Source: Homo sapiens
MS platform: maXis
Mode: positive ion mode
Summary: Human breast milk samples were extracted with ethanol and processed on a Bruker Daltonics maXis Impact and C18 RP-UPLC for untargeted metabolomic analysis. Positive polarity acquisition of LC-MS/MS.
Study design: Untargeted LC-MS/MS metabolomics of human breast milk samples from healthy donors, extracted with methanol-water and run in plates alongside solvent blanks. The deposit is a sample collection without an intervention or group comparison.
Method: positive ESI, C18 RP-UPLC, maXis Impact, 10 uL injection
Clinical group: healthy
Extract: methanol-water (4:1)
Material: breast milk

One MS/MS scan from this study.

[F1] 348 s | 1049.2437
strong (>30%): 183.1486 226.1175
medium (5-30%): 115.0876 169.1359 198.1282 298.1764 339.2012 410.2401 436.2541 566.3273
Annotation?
Low-mass fragments fit 115.0876 C5H11N2O+.
